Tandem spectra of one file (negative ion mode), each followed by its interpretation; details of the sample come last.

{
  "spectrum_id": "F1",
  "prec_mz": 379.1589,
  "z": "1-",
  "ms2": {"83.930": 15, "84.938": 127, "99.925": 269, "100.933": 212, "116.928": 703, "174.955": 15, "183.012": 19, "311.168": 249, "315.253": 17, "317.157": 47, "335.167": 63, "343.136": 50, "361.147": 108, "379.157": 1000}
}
Reads as metal adduct ion. Confidence 0.55. tR 10.2 min. Energy setting: 35.

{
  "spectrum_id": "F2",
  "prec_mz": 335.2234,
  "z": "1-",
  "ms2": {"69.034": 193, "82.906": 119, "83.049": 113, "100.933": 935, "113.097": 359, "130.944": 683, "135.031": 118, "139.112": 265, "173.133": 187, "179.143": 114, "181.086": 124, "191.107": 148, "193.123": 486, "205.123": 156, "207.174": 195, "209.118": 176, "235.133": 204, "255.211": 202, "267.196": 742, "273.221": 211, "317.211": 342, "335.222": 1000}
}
Fragment formulas: 267.196 C16H27O3-, 193.123 C12H17O2-. C20H31O4-; most likely C20H32O4 as [M-H]-. No structure assigned. Confidence 0.96. tR 10.2 min. Energy setting: 35.
Chance of each structure for C20H32O4 [M-H]-: Bicyclo Prostaglandin E1, CCCCC1C(=O)CCC2C(CCCCCCC(=O)O)C(=O)CC12: 0.21; PGB1, CCCCCC(O)C=CC1=C(CCCCCCC(=O)O)C(=O)CC1: 0.09; other: 0.70

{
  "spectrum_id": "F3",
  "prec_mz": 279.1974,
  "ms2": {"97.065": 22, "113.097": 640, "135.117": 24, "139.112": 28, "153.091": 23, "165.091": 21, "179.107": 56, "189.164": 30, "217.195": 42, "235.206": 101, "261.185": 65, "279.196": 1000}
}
A weak lead: FA 17:3;O, C17H28O3, [M-H]-. Confidence 0.64. The spectrum may be mixed. tR 10.2 min. Energy setting: 35.

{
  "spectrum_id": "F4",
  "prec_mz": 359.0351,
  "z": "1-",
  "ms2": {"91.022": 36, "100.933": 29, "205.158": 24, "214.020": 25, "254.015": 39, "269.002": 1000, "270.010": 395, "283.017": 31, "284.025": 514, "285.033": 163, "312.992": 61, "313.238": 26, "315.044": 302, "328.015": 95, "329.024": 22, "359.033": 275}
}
Formula candidates: C16H11N2O6S-, score 0.58. If right, neutral C16H12N2O6S, [M-H]-. If C16H11N2O6S-: peaks explained: 315.044 C15H11N2O4S-, 285.033 C14H9N2O3S-. Precursor loses CO2 to 315.044, C2H2O3 to 285.033. tR 10.2 min. Energy setting: 35.

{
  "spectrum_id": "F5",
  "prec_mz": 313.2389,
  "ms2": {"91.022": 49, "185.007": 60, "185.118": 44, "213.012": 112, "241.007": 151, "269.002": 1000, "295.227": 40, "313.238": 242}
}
Ion formula probably C18H33O4-. Much of the strong signal is not assigned to this ion. The spectrum may be mixed. tR 10.2 min. Energy setting: 35.

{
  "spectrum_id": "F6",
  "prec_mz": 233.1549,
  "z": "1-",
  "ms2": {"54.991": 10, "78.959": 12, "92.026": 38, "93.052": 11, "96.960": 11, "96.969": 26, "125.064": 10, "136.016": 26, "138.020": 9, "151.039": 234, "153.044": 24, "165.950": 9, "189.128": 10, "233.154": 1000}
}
Composition C15H21O2-; not identified further. A better scan would help confirm this. tR 10.2 min. Energy setting: 35.

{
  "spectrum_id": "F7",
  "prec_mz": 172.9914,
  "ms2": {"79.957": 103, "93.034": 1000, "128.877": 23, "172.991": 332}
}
[M-H]- of C6H6O4S; probably Phenylsulfate, O=S(=O)(O)Oc1ccccc1 or a near isomer. Class: Organic sulfuric acids and derivatives. Confidence 0.70. tR 10.2 min. Energy setting: 35.
Chance of each structure for C6H6O4S [M-H]-: Phenylsulfate, O=S(=O)(O)Oc1ccccc1: 0.44; O-phenolsulfonic acid, O=S(=O)(O)c1ccccc1O: 0.03; other: 0.53

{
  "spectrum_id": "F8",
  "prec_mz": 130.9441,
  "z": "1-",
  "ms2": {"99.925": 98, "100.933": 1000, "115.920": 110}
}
Reads as inorganic or metal-containing ion. Confidence 0.80. tR 10.2 min. Energy setting: 35.

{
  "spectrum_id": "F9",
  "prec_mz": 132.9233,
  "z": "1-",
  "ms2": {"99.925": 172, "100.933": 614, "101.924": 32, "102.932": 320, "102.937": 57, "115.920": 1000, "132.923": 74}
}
Reads as inorganic or metal-containing ion. Confidence 0.80. tR 10.2 min. Energy setting: 35.

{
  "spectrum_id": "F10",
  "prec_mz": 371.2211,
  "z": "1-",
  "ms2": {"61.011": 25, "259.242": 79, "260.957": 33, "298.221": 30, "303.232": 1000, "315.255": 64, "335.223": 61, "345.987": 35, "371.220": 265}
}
Likely the lipid FA 20:4 (C20H32O2, [M-H+HCOONa]-). This ion alone may not settle the call. Confidence 0.83. tR 10.2 min. Energy setting: 35.

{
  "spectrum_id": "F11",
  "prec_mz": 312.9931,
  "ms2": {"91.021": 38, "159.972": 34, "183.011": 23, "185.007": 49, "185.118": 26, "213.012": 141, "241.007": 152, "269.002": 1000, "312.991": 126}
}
C14H5N2O5S-; most likely C14H6N2O5S as [M-H]-. No structure assigned. Confidence 0.71. tR 10.2 min. Energy setting: 35.

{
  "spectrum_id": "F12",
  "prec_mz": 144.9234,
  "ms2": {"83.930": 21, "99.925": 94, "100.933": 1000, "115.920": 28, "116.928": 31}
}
Reads as inorganic or metal-containing ion. Confidence 0.80. tR 10.2 min. Energy setting: 35.

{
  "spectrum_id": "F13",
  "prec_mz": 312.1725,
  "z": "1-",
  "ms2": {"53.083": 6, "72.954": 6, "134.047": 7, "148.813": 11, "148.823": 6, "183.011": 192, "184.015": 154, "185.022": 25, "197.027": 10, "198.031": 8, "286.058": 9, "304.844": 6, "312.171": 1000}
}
C17H27O3S-; most likely C17H28O3S as [M-H]-. No structure assigned. Class: Benzene and substituted derivatives. The selected precursor is its M+1 isotope peak. Confidence 0.93. tR 10.2 min. Energy setting: 35.

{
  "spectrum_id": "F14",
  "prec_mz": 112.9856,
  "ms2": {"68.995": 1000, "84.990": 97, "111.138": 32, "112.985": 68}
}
Fragment formulas: 84.990 CF3O-, 68.995 CF3-. [M-H]- of C2HF3O2; best candidate, uncertain: Trifluoroacetic acid, O=C(O)C(F)(F)F. Class: Carboxylic acids and derivatives. Confidence 0.52. tR 10.2 min. Energy setting: 35.
Chance of each structure for C2HF3O2 [M-H]-: Trifluoroacetic acid, O=C(O)C(F)(F)F: 0.52; 2,2-difluoro-2-hydroxyacetyl fluoride, O=C(F)C(O)(F)F: 0.13; difluoromethyl carbonofluoridate, O=C(F)OC(F)F: 0.04; other: 0.31

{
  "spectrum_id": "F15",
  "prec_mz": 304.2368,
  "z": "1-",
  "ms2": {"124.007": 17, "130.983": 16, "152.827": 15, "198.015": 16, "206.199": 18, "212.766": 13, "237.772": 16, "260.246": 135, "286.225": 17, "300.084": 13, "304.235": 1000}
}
Composition C20H31O2-; not identified further. The selected precursor is its M+1 isotope peak. tR 10.2 min. Energy setting: 35.

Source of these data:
Sample origin: Homo sapiens
Mass spectrometer: Thermo Fusion Tribrid Orbitrap
Study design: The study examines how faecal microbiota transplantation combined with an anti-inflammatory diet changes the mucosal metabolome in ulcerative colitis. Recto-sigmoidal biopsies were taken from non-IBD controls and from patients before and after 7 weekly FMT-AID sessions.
Clinical group: non-IBD control
Treatment: none (non-IBD control)
Material: colon biopsy
Sample metadata: sample source: Biopsy; chromatography: Reversed phase; ACQUITY UPLC CSH C18 (100 x 1 mm, 1.7 um)
Data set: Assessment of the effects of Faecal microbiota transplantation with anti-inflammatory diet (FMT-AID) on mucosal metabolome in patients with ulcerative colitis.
